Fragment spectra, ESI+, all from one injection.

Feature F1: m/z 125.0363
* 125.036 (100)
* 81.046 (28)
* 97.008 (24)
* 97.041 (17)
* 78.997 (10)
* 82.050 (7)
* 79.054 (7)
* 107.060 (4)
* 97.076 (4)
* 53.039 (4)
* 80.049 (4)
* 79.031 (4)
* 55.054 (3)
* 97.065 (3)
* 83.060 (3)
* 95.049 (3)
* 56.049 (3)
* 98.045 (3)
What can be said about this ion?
Precursor loses CO to 97.041, CO2 to 81.046. Fragments with one fitting formula: 53.039 C4H5+. Formula: undetermined. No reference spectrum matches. The spectrum may be mixed. tR 832 s. Energy setting: 35.

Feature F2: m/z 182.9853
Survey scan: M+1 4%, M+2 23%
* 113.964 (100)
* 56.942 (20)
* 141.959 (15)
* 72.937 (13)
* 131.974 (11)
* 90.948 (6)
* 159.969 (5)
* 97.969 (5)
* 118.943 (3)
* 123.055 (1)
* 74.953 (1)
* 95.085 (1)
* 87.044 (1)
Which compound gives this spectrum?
Reads as inorganic or metal-containing ion. Confidence 0.80. tR 825 s. Energy setting: 35.

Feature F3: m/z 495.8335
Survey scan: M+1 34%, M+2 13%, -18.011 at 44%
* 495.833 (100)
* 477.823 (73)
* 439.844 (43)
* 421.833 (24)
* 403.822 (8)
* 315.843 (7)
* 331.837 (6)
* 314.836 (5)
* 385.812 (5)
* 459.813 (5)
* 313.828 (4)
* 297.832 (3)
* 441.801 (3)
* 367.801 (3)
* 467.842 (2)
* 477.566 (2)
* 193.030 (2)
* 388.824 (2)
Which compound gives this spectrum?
Reads as inorganic or metal-containing ion. Confidence 0.65. tR 825 s. Energy setting: 35.

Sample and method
Organism or sample type: Homo sapiens
Mass spectrometer: Thermo Orbitrap Fusion Lumos Tribrid
Sample: method: reversed-phase positive mode; material: pre-infusion CD19 CAR-T cells; clinical group: leukemia; sample source: CAR-T cells; outcome: Short term responders
Dataset: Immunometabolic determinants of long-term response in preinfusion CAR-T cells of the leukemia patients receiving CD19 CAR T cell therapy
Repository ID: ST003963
